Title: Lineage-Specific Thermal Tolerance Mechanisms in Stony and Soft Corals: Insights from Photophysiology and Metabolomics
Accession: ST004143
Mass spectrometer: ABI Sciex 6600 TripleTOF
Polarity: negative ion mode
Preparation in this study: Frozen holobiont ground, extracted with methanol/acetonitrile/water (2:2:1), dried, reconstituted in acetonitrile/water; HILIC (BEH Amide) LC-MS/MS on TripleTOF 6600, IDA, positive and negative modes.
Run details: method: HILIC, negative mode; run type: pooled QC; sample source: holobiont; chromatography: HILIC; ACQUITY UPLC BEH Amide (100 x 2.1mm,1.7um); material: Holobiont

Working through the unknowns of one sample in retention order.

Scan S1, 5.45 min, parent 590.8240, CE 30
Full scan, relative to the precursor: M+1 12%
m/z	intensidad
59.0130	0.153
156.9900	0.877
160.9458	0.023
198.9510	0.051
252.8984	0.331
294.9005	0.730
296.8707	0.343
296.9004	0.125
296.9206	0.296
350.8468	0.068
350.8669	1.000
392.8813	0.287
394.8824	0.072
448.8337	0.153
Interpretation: Reads as inorganic or metal-containing ion.

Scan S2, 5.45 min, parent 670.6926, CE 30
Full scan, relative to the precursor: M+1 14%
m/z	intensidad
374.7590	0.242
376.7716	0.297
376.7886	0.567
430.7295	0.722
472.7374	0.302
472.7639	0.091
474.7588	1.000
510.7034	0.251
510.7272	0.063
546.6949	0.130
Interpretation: Reads as inorganic or metal-containing ion. A better scan would help confirm this.

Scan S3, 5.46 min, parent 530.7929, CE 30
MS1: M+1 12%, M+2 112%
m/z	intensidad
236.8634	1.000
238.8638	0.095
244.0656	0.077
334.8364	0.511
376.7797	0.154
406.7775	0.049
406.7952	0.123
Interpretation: Reads as inorganic or metal-containing ion. A better scan would help confirm this.

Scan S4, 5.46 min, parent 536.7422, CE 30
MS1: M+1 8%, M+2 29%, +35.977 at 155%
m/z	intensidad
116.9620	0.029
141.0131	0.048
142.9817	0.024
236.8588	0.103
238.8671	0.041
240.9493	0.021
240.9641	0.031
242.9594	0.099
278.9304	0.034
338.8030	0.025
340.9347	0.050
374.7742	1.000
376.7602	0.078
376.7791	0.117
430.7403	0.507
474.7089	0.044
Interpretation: Reads as inorganic or metal-containing ion. A better scan would help confirm this.

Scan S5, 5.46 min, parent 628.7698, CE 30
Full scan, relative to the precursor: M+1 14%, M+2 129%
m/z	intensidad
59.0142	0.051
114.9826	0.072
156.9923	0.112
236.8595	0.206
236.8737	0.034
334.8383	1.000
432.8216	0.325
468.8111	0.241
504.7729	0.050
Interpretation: Reads as inorganic or metal-containing ion.

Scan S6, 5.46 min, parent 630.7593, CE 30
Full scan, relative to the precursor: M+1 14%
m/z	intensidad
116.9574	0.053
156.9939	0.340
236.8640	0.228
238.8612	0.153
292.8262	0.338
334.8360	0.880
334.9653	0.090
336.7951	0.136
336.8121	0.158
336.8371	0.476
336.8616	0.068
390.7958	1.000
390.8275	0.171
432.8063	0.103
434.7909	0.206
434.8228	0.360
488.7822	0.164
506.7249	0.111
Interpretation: Reads as inorganic or metal-containing ion. A better scan would help confirm this.

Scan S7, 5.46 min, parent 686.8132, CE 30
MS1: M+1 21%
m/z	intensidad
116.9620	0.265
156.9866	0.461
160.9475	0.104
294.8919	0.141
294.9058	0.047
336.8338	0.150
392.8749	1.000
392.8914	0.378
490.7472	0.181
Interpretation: Reads as inorganic or metal-containing ion.

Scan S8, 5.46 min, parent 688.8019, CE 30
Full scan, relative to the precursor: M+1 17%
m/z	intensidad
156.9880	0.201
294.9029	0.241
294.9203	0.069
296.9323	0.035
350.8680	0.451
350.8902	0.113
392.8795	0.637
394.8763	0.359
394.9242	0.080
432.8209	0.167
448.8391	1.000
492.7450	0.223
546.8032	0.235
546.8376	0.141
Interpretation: Reads as inorganic or metal-containing ion. A better scan would help confirm this.
